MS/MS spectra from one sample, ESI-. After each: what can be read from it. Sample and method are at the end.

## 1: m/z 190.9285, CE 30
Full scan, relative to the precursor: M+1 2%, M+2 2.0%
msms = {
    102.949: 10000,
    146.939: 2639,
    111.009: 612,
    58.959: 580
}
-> Reads as inorganic or metal-containing ion. Observed at 0.4 min.

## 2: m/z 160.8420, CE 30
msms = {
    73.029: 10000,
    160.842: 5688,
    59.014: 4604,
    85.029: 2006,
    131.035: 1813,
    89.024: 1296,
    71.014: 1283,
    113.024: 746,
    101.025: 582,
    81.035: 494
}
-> Not annotated. The spectrum may be mixed. Observed at 0.4 min.

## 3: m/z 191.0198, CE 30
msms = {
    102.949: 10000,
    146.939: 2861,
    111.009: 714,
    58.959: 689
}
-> Composition C6H7O7-; not identified further. Much of the strong signal is not assigned to this ion. The spectrum may be mixed. Observed at 0.4 min.

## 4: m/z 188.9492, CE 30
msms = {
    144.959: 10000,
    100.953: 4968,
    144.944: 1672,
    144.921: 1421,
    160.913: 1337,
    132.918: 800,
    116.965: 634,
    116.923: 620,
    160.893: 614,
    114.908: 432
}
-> Reads as inorganic or metal-containing ion. The spectrum may be mixed. Observed at 0.4 min.

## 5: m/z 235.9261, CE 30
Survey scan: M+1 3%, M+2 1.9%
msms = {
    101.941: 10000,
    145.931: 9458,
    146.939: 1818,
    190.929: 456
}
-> Reads as inorganic or metal-containing ion. Observed at 0.4 min.

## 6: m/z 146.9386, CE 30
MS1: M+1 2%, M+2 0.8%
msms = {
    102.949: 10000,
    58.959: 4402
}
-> Likely iron adduct ion: FeC2H3O4-. Observed at 0.4 min.

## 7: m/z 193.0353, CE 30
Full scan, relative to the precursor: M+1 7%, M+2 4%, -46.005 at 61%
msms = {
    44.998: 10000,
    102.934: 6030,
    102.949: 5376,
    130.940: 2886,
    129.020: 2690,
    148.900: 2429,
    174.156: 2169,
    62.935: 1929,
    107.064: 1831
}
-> Precursor loses CH2O2 + H2O to 129.020. Fragment formulas: 129.020 C5H5O4-, 44.998 CHO2-. Composition C6H9O7-; not identified further. Much of the strong signal is not assigned to this ion. Observed at 0.4 min.

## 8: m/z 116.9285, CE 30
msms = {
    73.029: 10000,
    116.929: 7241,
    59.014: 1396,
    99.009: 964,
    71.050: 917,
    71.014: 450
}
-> No confident match or formula. The spectrum may be mixed. Observed at 0.4 min.

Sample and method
Organism: Lacticaseibacillus casei
Instrument: Thermo Orbitrap Exploris 120
Preparation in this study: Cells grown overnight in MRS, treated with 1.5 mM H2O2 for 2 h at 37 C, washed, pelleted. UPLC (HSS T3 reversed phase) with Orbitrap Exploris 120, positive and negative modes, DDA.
This injection: time: 2 hours; material: bacterial cells; method: negative ion mode, reversed phase; medium: MRS; genotype: wild type; treatment: hydrogen peroxide oxidative stress; dose: 1.5 mM
Dataset: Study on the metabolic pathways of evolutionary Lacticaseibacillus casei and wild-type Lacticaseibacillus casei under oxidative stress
